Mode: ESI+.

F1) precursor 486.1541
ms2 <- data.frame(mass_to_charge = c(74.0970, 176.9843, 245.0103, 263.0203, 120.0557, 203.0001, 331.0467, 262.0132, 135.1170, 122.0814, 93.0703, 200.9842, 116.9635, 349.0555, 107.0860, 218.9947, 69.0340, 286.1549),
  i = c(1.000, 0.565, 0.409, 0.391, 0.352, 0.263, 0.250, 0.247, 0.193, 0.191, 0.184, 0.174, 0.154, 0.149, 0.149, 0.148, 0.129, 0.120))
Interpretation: Low-mass fragments fit 135.1170 C10H15+, 122.0814 C4H12NO3+, 120.0557 C6H6N3+, 107.0860 C8H11+, 93.0703 C7H9+, 74.0970 C4H12N+, 69.0340 C4H5O+. Ranked ion formulas (unconfirmed): C20H28N3O9S+ 0.23. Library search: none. Observed at 3.1 min.

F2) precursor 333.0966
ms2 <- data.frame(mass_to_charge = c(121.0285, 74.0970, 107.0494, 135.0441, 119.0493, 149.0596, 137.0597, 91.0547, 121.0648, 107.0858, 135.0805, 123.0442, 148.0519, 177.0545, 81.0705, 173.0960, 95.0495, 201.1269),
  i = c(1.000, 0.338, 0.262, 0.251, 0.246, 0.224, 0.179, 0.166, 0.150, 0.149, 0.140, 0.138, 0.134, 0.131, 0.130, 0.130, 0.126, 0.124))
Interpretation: Tentative composition C17H17O7+. Confidence 0.88. Observed at 3.3 min.
Peak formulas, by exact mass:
- m/z 81.0705 C6H9+
- m/z 91.0547 C7H7+
- m/z 95.0495 C6H7O+
- m/z 107.0494 C7H7O+
- m/z 107.0858 C8H11+
- m/z 119.0493 C8H7O+
- m/z 121.0285 C7H5O2+
- m/z 121.0648 C8H9O+
- m/z 123.0442 C7H7O2+
- m/z 135.0441 C8H7O2+
- m/z 137.0597 C8H9O2+
- m/z 148.0519 C9H8O2+•
- m/z 149.0596 C9H9O2+
- m/z 173.0960 C12H13O+
- m/z 177.0545 C10H9O3+
- m/z 201.1269 C14H17O+

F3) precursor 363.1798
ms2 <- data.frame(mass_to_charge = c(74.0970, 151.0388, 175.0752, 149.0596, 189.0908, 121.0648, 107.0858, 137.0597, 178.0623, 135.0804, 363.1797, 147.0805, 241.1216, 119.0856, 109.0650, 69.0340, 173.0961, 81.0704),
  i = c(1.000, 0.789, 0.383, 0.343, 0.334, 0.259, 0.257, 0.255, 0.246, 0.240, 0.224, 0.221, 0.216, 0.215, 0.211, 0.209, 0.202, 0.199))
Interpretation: C20H27O6+; most likely C20H26O6 as [M+H]+. No structure assigned. Confidence 0.84. Observed at 3.2 min.
Peak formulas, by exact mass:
- m/z 69.0340 C4H5O+
- m/z 81.0704 C6H9+
- m/z 107.0858 C8H11+
- m/z 109.0650 C7H9O+
- m/z 119.0856 C9H11+
- m/z 121.0648 C8H9O+
- m/z 137.0597 C8H9O2+
- m/z 149.0596 C9H9O2+
- m/z 151.0388 C8H7O3+
- m/z 173.0961 C12H13O+
- m/z 175.0752 C11H11O2+
- m/z 178.0623 C10H10O3+•
- m/z 189.0908 C12H13O2+
- m/z 363.1797 precursor

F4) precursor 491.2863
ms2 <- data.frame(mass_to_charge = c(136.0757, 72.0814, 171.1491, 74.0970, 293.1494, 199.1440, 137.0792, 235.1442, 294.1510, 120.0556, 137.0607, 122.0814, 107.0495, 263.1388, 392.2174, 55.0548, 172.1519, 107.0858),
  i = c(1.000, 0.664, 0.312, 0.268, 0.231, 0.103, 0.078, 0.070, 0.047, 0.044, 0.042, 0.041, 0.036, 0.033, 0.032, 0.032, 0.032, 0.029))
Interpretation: Low-mass fragments fit 136.0757 C8H10NO+, 74.0970 C4H12N+, 72.0814 C4H10N+. Ranked ion formulas (unconfirmed): C25H39N4O6+ 0.22. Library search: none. Observed at 3.3 min.

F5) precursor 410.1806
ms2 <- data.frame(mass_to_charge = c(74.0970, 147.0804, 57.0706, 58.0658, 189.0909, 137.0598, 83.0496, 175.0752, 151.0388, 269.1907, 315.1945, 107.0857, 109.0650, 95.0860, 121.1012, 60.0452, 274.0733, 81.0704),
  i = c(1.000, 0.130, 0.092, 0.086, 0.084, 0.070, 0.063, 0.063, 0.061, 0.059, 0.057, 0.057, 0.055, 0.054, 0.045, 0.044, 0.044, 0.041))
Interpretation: Tentative composition C20H28NO8+. Confidence 0.80. Observed at 3.1 min.
Peak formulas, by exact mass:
- m/z 57.0706 C4H9+
- m/z 81.0704 C6H9+
- m/z 83.0496 C5H7O+
- m/z 95.0860 C7H11+
- m/z 107.0857 C8H11+
- m/z 109.0650 C7H9O+
- m/z 137.0598 C8H9O2+
- m/z 151.0388 C8H7O3+
- m/z 175.0752 C11H11O2+
- m/z 189.0909 C12H13O2+
- m/z 269.1907 C19H25O+

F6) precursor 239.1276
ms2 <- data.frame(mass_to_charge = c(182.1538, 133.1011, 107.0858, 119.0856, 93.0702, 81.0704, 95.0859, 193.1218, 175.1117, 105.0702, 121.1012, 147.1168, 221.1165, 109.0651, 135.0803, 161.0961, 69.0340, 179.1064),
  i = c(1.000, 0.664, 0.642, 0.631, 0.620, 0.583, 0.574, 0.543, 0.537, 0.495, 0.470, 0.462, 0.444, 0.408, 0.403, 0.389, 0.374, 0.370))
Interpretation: Composition C13H19O4+; not identified further. Confidence 1.00. Observed at 3.2 min.
Peak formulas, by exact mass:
- m/z 69.0340 C4H5O+
- m/z 81.0704 C6H9+
- m/z 93.0702 C7H9+
- m/z 95.0859 C7H11+
- m/z 105.0702 C8H9+
- m/z 107.0858 C8H11+
- m/z 109.0651 C7H9O+
- m/z 119.0856 C9H11+
- m/z 147.1168 C11H15+
- m/z 161.0961 C11H13O+
- m/z 175.1117 C12H15O+
- m/z 179.1064 C11H15O2+
- m/z 193.1218 C12H17O2+

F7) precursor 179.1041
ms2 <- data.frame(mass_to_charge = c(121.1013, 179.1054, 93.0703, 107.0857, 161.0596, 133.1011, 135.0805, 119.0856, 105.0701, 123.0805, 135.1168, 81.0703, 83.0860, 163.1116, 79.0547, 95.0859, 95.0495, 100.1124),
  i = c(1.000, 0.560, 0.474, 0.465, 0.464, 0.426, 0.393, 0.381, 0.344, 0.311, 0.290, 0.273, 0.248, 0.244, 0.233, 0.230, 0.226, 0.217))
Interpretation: Low-mass fragments fit 107.0857 C8H11+, 105.0701 C8H9+, 100.1124 C6H14N+, 95.0859 C7H11+, 83.0860 C6H11+, 81.0703 C6H9+. Formula: undetermined. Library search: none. Observed at 3.1 min.

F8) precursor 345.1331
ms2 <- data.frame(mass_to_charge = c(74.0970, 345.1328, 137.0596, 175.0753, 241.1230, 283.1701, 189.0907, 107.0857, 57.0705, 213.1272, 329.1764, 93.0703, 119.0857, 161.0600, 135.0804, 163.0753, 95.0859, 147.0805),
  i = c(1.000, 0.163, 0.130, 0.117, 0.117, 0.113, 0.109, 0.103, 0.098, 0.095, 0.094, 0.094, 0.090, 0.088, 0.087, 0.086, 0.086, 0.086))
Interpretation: Tentative composition C19H21O6+. Some main peaks are unassigned, so the spectrum may be mixed. Observed at 3.3 min.

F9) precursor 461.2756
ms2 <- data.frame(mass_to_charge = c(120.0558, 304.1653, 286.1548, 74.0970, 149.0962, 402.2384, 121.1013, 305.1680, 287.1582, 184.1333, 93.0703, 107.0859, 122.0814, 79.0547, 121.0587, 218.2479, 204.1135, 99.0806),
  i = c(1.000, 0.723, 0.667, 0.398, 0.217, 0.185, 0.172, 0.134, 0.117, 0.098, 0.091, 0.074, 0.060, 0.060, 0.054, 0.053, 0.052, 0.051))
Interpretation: Low-mass fragments fit 122.0814 C4H12NO3+, 120.0558 C6H6N3+, 107.0859 C8H11+, 99.0806 C6H11O+, 93.0703 C7H9+, 79.0547 C6H7+, 74.0970 C4H12N+. Ranked ion formulas (unconfirmed): C24H37N4O5+ 0.29. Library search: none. Observed at 3.2 min.

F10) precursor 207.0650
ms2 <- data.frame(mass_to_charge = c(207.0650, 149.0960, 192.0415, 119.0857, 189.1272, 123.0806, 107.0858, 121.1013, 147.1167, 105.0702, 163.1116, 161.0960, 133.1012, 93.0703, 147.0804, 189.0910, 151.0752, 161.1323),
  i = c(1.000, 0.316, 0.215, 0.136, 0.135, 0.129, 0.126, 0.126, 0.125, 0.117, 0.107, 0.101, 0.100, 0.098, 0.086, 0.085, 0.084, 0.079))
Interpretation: C11H11O4+; most likely C11H10O4 as [M+H]+. No structure assigned. Confidence 0.78. Observed at 3.2 min.
Peak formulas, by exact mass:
- m/z 93.0703 C7H9+
- m/z 105.0702 C8H9+
- m/z 107.0858 C8H11+
- m/z 119.0857 C9H11+
- m/z 151.0752 C9H11O2+
- m/z 192.0415 C10H8O4+•
- m/z 207.0650 precursor

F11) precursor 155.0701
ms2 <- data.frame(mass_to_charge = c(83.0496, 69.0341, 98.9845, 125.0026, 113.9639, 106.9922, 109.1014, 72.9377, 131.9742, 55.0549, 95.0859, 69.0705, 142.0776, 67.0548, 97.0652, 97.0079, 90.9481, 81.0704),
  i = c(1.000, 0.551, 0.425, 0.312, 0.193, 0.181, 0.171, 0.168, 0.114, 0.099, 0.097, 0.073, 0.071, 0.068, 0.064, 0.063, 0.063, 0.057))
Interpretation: Composition C8H11O3+; not identified further. Some main peaks are unassigned, so the spectrum may be mixed. Observed at 3.1 min.

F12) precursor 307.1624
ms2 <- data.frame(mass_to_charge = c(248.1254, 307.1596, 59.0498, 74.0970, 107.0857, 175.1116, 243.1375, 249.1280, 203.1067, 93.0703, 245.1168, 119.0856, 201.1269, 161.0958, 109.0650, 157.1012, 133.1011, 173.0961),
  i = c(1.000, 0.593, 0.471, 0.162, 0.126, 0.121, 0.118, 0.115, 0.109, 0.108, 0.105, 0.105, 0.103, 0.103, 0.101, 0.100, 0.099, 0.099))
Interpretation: Low-mass fragments fit 119.0856 C9H11+, 109.0650 C7H9O+, 107.0857 C8H11+, 93.0703 C7H9+, 74.0970 C4H12N+, 59.0498 C3H7O+. Formula: undetermined. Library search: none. Observed at 3.2 min.

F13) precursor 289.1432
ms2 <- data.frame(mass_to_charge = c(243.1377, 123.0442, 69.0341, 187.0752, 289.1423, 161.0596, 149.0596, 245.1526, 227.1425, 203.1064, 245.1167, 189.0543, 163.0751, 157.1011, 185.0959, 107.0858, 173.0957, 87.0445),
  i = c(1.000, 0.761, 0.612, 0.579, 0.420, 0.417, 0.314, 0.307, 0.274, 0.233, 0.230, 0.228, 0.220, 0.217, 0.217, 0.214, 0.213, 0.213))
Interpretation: C17H21O4+; most likely C17H20O4 as [M+H]+. No structure assigned. Confidence 0.82. Observed at 3.2 min.
Peak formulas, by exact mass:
- m/z 69.0341 C4H5O+
- m/z 87.0445 C4H7O2+
- m/z 107.0858 C8H11+
- m/z 123.0442 C7H7O2+
- m/z 149.0596 C9H9O2+
- m/z 157.1011 C12H13+
- m/z 161.0596 C10H9O2+
- m/z 163.0751 C10H11O2+
- m/z 173.0957 C12H13O+
- m/z 185.0959 C13H13O+
- m/z 187.0752 C12H11O2+
- m/z 189.0543 C11H9O3+
- m/z 203.1064 C13H15O2+
- m/z 243.1377 C16H19O2+
- m/z 289.1423 precursor

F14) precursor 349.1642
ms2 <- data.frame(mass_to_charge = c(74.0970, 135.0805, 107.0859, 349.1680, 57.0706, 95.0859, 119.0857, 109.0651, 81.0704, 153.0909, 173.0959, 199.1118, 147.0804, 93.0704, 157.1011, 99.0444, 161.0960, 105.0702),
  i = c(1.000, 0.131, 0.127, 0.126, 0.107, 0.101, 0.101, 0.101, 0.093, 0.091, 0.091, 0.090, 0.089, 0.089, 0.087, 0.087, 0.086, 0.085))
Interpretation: C19H25O6+; most likely C19H24O6 as [M+H]+. No structure assigned. Some main peaks are unassigned, so the spectrum may be mixed. Observed at 3.2 min.

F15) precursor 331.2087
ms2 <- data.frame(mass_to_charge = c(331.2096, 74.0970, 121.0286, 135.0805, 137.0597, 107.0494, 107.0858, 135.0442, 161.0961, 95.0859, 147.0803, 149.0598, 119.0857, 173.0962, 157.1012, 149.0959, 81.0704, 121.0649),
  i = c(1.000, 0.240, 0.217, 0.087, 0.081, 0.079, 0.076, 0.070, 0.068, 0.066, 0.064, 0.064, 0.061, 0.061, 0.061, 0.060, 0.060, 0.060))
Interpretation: Composition C15H32NaO6+; not identified further. This ion alone may not settle the call. Observed at 3.3 min.

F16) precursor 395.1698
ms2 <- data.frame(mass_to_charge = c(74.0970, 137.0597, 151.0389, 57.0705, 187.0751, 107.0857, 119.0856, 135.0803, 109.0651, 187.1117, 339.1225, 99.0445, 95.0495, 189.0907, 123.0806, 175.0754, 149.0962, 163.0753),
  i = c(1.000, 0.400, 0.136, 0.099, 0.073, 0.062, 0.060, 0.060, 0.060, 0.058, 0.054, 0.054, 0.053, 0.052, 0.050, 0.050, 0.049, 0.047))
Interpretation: Tentative composition C20H27O8+. Some main peaks are unassigned, so the spectrum may be mixed. Observed at 3.3 min.

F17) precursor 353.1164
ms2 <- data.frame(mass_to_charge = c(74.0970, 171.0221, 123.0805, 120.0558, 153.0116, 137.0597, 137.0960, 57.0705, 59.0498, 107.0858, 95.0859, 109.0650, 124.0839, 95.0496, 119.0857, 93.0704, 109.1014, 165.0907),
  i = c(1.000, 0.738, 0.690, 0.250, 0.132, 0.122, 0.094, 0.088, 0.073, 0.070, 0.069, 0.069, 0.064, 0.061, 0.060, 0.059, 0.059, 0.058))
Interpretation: Ranked ion formulas (unconfirmed): C16H21N2O5S+ 0.73. The first would be C16H20N2O5S as [M+H]+. Under C16H21N2O5S+: assigned ions: 171.0221 C6H7N2O2S+, 165.0907 C10H13O2+, 153.0116 C6H5N2OS+, 137.0960 C9H13O+, 137.0597 C8H9O2+, 119.0857 C9H11+, 109.1014 C8H13+, 109.0650 C7H9O+, 107.0858 C8H11+, 95.0859 C7H11+, 95.0496 C6H7O+, 93.0704 C7H9+, 74.0970 C4H12N+, 59.0498 C3H7O+, 57.0705 C4H9+. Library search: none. Observed at 3.3 min.

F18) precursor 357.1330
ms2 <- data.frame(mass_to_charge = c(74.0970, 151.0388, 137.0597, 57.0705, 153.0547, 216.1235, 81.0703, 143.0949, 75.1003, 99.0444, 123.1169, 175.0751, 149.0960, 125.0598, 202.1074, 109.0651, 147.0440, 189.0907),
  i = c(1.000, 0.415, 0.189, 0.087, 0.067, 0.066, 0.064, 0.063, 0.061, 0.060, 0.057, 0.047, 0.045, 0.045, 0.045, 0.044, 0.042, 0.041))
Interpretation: Tentative composition C20H21O6+. Some main peaks are unassigned, so the spectrum may be mixed. Observed at 3.3 min.

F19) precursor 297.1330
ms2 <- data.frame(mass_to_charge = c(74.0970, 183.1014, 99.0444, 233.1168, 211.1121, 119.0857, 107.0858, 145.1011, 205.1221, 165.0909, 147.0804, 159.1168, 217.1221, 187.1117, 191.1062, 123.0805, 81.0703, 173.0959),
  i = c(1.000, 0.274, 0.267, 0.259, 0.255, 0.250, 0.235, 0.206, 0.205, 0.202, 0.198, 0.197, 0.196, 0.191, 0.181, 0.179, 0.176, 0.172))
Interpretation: C15H21O6+; most likely C15H20O6 as [M+H]+. No structure assigned. Confidence 0.95. Observed at 3.2 min.
Peak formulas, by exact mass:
- m/z 81.0703 C6H9+
- m/z 99.0444 C5H7O2+
- m/z 107.0858 C8H11+
- m/z 119.0857 C9H11+
- m/z 165.0909 C10H13O2+
- m/z 173.0959 C12H13O+
- m/z 183.1014 C10H15O3+
- m/z 187.1117 C13H15O+
- m/z 191.1062 C12H15O2+
- m/z 205.1221 C13H17O2+
- m/z 217.1221 C14H17O2+
- m/z 233.1168 C14H17O3+

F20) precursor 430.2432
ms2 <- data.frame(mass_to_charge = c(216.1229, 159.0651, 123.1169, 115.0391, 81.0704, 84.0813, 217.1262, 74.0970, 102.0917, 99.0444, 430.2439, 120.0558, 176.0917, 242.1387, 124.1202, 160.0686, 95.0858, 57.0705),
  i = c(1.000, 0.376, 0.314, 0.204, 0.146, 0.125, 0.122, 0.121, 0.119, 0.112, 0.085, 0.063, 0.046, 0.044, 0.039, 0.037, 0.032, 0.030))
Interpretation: [M+H]+ of C21H35NO8, probably COC(=O)CCC(=O)OCCN1C(C)(C)CC(OC(=O)CCC(=O)OC)CC1(C)C. Confidence 0.77. Observed at 3.2 min.
Candidates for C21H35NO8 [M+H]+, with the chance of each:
- COC(=O)CCC(=O)OCCN1C(C)(C)CC(OC(=O)CCC(=O)OC)CC1(C)C (77%)
- none of these (23%)
Peak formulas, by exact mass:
- m/z 74.0970 C4H12N+
- m/z 81.0704 C6H9+
- m/z 84.0813 C5H10N+ tetrahydropyridinium (piperidine type)
- m/z 99.0444 C5H7O2+
- m/z 102.0917 C5H12NO+
- m/z 115.0391 C5H7O3+
- m/z 123.1169 C9H15+
- m/z 159.0651 C7H11O4+
- m/z 176.0917 C7H14NO4+
- m/z 216.1229 C10H18NO4+
- m/z 242.1387 C12H20NO4+
- m/z 430.2439 precursor

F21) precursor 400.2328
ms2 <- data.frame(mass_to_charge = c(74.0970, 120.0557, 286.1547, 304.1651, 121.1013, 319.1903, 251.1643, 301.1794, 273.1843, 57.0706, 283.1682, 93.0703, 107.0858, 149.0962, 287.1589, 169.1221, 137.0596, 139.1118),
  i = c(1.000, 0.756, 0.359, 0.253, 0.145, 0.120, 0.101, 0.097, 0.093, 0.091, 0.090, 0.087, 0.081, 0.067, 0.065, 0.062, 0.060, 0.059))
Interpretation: Tentative composition C20H34NO7+. Observed at 3.2 min.

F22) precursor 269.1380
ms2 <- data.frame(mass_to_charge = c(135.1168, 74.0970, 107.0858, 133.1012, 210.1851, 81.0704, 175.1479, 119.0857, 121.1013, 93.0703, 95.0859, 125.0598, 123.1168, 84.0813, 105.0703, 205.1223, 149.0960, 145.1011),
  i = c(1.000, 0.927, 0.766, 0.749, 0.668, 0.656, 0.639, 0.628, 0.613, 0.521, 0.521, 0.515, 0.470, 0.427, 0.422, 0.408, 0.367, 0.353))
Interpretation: Precursor loses CH2O2 + H2O to 205.1223, C6H10O5 to 107.0858. Low-mass fragments fit 135.1168 C10H15+, 125.0598 C7H9O2+, 123.1168 C9H15+, 119.0857 C9H11+, 107.0858 C8H11+, 105.0703 C8H9+, 95.0859 C7H11+, 93.0703 C7H9+, 84.0813 C5H10N+, 81.0704 C6H9+, 74.0970 C4H12N+. Formula: undetermined. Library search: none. Observed at 3.2 min.

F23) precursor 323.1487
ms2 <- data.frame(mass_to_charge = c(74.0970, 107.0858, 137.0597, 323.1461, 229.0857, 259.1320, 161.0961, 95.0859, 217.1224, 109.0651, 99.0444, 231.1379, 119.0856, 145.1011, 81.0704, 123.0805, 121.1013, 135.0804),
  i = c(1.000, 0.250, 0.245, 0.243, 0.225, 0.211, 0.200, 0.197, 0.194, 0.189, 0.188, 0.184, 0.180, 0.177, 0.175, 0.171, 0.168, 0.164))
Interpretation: C17H23O6+; most likely C17H22O6 as [M+H]+. No structure assigned. Confidence 0.86. Observed at 3.3 min.
Peak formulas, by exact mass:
- m/z 81.0704 C6H9+
- m/z 95.0859 C7H11+
- m/z 99.0444 C5H7O2+
- m/z 107.0858 C8H11+
- m/z 109.0651 C7H9O+
- m/z 119.0856 C9H11+
- m/z 137.0597 C8H9O2+
- m/z 161.0961 C11H13O+
- m/z 217.1224 C14H17O2+
- m/z 229.0857 C14H13O3+
- m/z 231.1379 C15H19O2+
- m/z 323.1461 precursor

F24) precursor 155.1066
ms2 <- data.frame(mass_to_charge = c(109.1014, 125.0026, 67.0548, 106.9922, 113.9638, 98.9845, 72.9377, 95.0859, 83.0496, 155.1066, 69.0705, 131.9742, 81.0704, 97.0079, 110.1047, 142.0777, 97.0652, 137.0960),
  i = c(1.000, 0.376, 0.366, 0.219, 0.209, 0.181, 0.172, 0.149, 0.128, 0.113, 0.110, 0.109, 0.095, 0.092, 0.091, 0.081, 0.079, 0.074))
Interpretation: C9H15O2+; most likely C9H14O2 as [M+H]+. No structure assigned. Confidence 0.81. Observed at 3.2 min.
Peak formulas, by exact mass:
- m/z 67.0548 C5H7+
- m/z 69.0705 C5H9+
- m/z 81.0704 C6H9+
- m/z 83.0496 C5H7O+
- m/z 95.0859 C7H11+
- m/z 97.0652 C6H9O+
- m/z 109.1014 C8H13+
- m/z 137.0960 C9H13O+
- m/z 155.1066 precursor

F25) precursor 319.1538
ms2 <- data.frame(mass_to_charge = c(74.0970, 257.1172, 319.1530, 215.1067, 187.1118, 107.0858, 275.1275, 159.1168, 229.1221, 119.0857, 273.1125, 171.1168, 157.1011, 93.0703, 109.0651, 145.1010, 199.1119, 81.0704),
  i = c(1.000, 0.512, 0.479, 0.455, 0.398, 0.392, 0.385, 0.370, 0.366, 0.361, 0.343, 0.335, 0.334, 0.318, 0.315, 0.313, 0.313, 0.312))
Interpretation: Composition C18H23O5+; not identified further. Confidence 1.00. Observed at 3.3 min.
Peak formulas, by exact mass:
- m/z 81.0704 C6H9+
- m/z 93.0703 C7H9+
- m/z 107.0858 C8H11+
- m/z 109.0651 C7H9O+
- m/z 119.0857 C9H11+
- m/z 157.1011 C12H13+
- m/z 171.1168 C13H15+
- m/z 187.1118 C13H15O+
- m/z 199.1119 C14H15O+
- m/z 215.1067 C14H15O2+
- m/z 229.1221 C15H17O2+
- m/z 257.1172 C16H17O3+
- m/z 273.1125 C16H17O4+
- m/z 275.1275 C16H19O4+
- m/z 319.1530 precursor

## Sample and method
Source given for the study: environmental samples
Instrument: Q Exactive HF
Preparation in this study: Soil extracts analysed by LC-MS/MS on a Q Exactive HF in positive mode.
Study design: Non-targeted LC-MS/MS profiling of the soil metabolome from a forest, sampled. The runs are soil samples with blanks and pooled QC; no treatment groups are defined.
Material: forest soil
Setting: forest
Method: positive mode LC-MS/MS, Q Exactive HF
Dataset: Tuebingen Forest Soil Meta-Metabolome
Accession: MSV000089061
